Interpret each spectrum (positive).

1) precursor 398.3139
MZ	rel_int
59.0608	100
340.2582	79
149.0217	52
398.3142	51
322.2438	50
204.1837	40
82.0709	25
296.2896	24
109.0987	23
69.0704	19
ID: By mass alone: 69.0704 C5H9+, 59.0608 C2H7N2+. RT = 3.3 min CE 20.

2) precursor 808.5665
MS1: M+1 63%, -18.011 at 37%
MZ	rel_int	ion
184.0728	100	C5H15NO4P+
808.5639	98	C42H83NO11P+ (precursor)
790.5560	25	C42H81NO10P+ loss of H2O
505.3859	19
357.3094	18
59.0590	18
693.4388	17	C35H66O11P+
267.1510	15
667.4971	14
478.3438	14
ID: Best ion formula, uncertain: C42H83NO11P+. RT = 3.3 min CE 20.
Ranked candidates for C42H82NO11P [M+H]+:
  45% CCCCCCCCCCCCCCCC(=O)OCC(COP(=O)([O-])OCC[N+](C)(C)C)OC(=O)CCCCCCCC1OOC(CCCCCCCC)O1
  55% not listed

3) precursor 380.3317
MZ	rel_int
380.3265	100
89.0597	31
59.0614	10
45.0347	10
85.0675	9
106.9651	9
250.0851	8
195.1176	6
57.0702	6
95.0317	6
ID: By mass alone: 89.0597 C4H9O2+, 59.0614 C2H7N2+, 57.0702 C4H9+, 45.0347 C2H5O+. Commonly read as 89.0597 (polyethylene glycol unit), though other structures fit. RT = 3.2 min CE 20.

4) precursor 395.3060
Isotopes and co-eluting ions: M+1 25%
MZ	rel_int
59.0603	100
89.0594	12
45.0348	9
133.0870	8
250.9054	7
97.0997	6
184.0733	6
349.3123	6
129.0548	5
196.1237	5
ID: By mass alone: 97.0997 C7H13+, 89.0594 C4H9O2+, 59.0603 C2H7N2+, 45.0348 C2H5O+. RT = 3.3 min CE 20.

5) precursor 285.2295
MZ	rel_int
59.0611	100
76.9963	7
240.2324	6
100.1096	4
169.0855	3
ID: By mass alone: 59.0611 C2H7N2+. Formula candidates: C14H29N4O2+ 0.27. RT = 3.2 min CE 20.

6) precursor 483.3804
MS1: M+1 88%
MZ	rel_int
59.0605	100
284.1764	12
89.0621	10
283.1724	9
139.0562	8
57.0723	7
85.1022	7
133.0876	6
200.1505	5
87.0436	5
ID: By mass alone: 85.1022 C6H13+, 59.0605 C2H7N2+. RT = 2.9 min CE 20.

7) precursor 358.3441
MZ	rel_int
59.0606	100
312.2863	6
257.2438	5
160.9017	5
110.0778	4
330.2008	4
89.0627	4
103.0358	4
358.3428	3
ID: By mass alone: 59.0606 C2H7N2+. Formula candidates: C20H44N3O2+ 0.13. RT = 3.2 min CE 20.

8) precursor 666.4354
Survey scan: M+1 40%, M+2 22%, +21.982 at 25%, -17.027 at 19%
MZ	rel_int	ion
184.0730	100	C5H15NO4P+
666.4313	99	C33H65NO10P+ (precursor)
241.1138	14
124.9976	8
313.2675	7
480.3381	7
329.2727	6
409.3368	5
649.3895	5
608.3885	4	C30H59NO9P+ loss of C3H6O
ID: Probably PC 25:1;O2, C33H64NO10P, as [M+H]+. RT = 2.8 min CE 20.

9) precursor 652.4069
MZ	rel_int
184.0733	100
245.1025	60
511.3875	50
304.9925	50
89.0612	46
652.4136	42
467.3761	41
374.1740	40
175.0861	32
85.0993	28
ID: Losses from the precursor: C2H8NO4P to 511.3875. By mass alone: 89.0612 C4H9O2+, 85.0993 C6H13+. Commonly read as 89.0612 (polyethylene glycol unit), though other structures fit. RT = 3.3 min CE 20.

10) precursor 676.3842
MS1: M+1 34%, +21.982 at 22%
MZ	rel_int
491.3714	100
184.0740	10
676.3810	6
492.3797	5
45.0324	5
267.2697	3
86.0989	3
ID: Formula candidates: C40H54NO8+ 0.21. RT = 3.1 min CE 20.

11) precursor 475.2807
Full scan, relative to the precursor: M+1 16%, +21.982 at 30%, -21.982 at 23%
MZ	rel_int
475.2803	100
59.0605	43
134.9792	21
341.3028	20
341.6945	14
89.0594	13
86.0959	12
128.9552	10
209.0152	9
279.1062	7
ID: By mass alone: 89.0594 C4H9O2+, 86.0959 C5H12N+, 59.0605 C2H7N2+. Commonly read as 89.0594 (polyethylene glycol unit), 86.0959 (leucine or isoleucine immonium), though other structures fit. RT = 3.2 min CE 20.

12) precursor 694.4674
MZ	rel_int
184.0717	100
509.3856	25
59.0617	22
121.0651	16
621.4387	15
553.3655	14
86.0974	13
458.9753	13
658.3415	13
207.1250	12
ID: By mass alone: 86.0974 C5H12N+, 59.0617 C2H7N2+. The spectrum may be mixed. RT = 3.1 min CE 20.

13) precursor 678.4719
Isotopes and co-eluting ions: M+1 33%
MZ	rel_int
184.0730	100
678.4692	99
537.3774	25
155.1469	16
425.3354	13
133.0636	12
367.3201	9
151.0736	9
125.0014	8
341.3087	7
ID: Formula candidates: C35H69NO9P+ 0.23. RT = 3.3 min CE 20.

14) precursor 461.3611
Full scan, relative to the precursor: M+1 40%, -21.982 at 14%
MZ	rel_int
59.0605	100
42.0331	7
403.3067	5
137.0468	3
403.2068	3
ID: By mass alone: 59.0605 C2H7N2+, 42.0331 C2H4N+. RT = 3.0 min CE 20.

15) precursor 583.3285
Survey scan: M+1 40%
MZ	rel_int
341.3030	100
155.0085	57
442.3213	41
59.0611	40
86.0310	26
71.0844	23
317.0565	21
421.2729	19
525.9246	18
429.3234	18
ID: Losses from the precursor: C6H10O5 to 421.2729. By mass alone: 71.0844 C5H11+, 59.0611 C2H7N2+. RT = 2.9 min CE 20.

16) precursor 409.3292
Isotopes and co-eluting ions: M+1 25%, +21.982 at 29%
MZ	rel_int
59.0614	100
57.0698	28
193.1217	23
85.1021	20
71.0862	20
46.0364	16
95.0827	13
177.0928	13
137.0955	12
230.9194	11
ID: Formula candidates: C21H41N6O2+ 0.55. If right, neutral C21H40N6O2, [M+H]+. If C21H41N6O2+: fragments: 193.1217 C12H17O2+, 177.0928 C11H13O2+, 137.0955 C9H13O+, 85.1021 C6H13+, 71.0862 C5H11+, 59.0614 C2H7N2+, 57.0698 C4H9+. RT = 3.1 min CE 20.

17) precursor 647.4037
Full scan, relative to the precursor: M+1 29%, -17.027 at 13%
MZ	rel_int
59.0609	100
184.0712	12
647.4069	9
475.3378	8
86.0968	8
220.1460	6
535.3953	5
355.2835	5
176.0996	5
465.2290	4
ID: By mass alone: 86.0968 C5H12N+, 59.0609 C2H7N2+. RT = 2.8 min CE 20.

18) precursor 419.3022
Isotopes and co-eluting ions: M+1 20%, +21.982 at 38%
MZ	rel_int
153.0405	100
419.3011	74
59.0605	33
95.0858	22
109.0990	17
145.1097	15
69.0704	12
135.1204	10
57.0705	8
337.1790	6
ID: By mass alone: 69.0704 C5H9+, 59.0605 C2H7N2+, 57.0705 C4H9+. Formula candidates: C23H39N4O3+ 0.22. RT = 3.1 min CE 20.

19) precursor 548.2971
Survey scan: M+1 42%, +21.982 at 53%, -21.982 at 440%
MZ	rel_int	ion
461.2631	100
548.2971	72	C24H48NNaO9P+ (precursor)
207.9961	55
124.0782	29
184.0723	28
191.0790	16	C6H17NaO3P+
530.2856	15	C24H46NNaO8P+ loss of H2O
107.0497	15	C7H7O+
341.3079	15	C21H41O3+
59.0496	15	C3H7O+
ID: Tentatively the lipid LPS 18:0 (C24H48NO9P, [M+Na]+). RT = 2.9 min CE 20.

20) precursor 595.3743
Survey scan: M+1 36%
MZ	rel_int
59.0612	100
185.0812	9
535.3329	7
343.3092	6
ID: By mass alone: 59.0612 C2H7N2+. Formula candidates: C35H51N2O6+ 0.09. RT = 3.1 min CE 20.

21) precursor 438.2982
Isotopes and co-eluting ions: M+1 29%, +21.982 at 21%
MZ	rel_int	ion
89.0595	100
133.0852	97
266.2829	79	C18H36N+
44.0506	48	C2H6N+
239.1489	45
284.2948	38	C18H38NO+
45.0327	30	C2H5O+
57.0698	26	C4H9+
59.0613	26
195.1223	25
ID: Tentatively the lipid LPE O-16:1 (C21H44NO6P, [M+H]+). RT = 3.1 min CE 20.

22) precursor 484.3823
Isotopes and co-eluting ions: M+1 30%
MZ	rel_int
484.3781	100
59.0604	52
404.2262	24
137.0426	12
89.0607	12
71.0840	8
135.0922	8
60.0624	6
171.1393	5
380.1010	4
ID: By mass alone: 89.0607 C4H9O2+, 71.0840 C5H11+, 59.0604 C2H7N2+. Commonly read as 89.0607 (polyethylene glycol unit), though other structures fit. RT = 2.9 min CE 20.

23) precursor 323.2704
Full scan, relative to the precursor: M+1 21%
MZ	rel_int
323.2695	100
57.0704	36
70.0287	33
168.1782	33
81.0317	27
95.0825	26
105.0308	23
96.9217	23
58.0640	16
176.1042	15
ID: By mass alone: 70.0287 C3H4NO+, 58.0640 C3H8N+, 57.0704 C4H9+. RT = 2.9 min CE 20.

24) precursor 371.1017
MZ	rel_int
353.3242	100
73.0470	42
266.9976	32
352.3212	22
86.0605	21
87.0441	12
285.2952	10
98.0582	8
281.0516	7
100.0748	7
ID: By mass alone: 87.0441 C4H7O2+, 86.0605 C4H8NO+. The spectrum may be mixed. RT = 3.1 min CE 20.

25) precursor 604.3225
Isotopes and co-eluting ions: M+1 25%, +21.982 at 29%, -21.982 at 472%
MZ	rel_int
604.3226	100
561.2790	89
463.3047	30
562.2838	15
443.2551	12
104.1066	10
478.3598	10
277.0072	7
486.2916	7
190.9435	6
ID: Losses from the precursor: C2H8NO4P to 463.3047. By mass alone: 104.1066 C5H14NO+. RT = 2.8 min CE 20.

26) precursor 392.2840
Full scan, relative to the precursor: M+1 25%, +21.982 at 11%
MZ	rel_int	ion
392.2819	100	C20H42NO4S+ (precursor)
126.0226	18	C2H8NO3S+
152.0362	14	C4H10NO3S+
59.0615	13
374.2688	12	C20H40NO3S+ loss of H2O
138.0211	10	C3H8NO3S+
310.3090	9	C20H40NO+ loss of H2O3S
196.1284	9
60.0650	9
123.1167	8	C9H15+
ID: [M+H]+ of C20H41NO4S; a weak lead is Tau-C18:0, CCCCCCCCCCCCCCCCCC(=O)NCCS(=O)(=O)O or something close to it. RT = 2.8 min CE 20.

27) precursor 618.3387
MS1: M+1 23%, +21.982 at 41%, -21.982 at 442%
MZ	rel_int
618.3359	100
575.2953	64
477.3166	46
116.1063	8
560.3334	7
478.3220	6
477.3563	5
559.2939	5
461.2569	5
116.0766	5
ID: Losses from the precursor: C2H8NO4P to 477.3166. RT = 2.8 min CE 20.

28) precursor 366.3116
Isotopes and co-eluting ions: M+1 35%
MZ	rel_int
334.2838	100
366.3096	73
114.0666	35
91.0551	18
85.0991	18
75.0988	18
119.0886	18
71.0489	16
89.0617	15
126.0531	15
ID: Losses from the precursor: CH4O to 334.2838. Formula candidates: C21H40N3O2+ 0.35. RT = 3.3 min CE 20.

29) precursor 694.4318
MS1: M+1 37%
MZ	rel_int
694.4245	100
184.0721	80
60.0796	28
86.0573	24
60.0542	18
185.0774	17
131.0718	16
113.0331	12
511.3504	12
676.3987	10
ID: By mass alone: 113.0331 C4H5N2O2+, 60.0796 C3H10N+. RT = 3.2 min CE 20.

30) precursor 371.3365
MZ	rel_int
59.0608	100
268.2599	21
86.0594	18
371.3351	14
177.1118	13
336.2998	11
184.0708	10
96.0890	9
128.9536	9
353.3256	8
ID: Losses from the precursor: H2O + NH3 to 336.2998. Formula candidates: C20H43N4O2+ 0.64. If right, neutral C20H42N4O2, [M+H]+. If C20H43N4O2+: main product ions: 353.3256 C20H41N4O+, 336.2998 C20H38N3O+, 268.2599 C17H34NO+, 86.0594 C4H8NO+, 59.0608 C2H7N2+. RT = 3.2 min CE 20.

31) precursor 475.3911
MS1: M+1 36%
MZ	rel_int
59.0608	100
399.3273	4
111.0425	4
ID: Formula candidates: C29H51N2O3+ 0.63. If right, neutral C29H50N2O3, [M+H]+. If C29H51N2O3+: main product ions: 399.3273 C27H43O2+, 111.0425 C6H7O2+, 59.0608 C2H7N2+. RT = 3.0 min CE 20.

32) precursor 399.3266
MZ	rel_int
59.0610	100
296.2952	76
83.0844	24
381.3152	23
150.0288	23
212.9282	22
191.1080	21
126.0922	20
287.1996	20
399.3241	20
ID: Best ion formula, uncertain: C27H43O2+. The call may need more than this one scan. Much of the strong signal is not assigned to this ion. RT = 3.3 min CE 20.

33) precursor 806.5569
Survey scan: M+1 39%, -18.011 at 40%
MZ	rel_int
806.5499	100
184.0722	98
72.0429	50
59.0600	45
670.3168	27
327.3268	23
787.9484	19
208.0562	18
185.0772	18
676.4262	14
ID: By mass alone: 72.0429 C3H6NO+, 59.0600 C2H7N2+. RT = 3.3 min CE 20.

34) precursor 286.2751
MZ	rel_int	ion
268.2612	100	C17H34NO+ loss of H2O
59.0619	27
286.2740	23	C17H36NO2+ (precursor)
87.0436	11	C4H7O2+
58.0665	11	C3H8N+
86.0605	5	C4H8NO+
ID: [M+H]+ of C17H35NO2; a weak lead is CCCCCCCCCCCCCNCCCC(=O)O or something close to it. RT = 3.2 min CE 20.
Ranked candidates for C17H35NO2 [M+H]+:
  44% CCCCCCCCCCCCCNCCCC(=O)O
  56% not listed

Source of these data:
Source given for the study: Mesocricetus auratus
MS platform: Agilent 6545 QTOF
Sample metadata: material: Brain; chromatography: Reversed phase; Agilent InfinityLab Poroshell 120 EC-C18 (100 x 3mm,2.7um)
Title: Advanced Lipidomics Using UHPLC-ESI-QTOF-MS/MS Reveals Novel Lipids in Hibernating Syrian Hamsters
Accession: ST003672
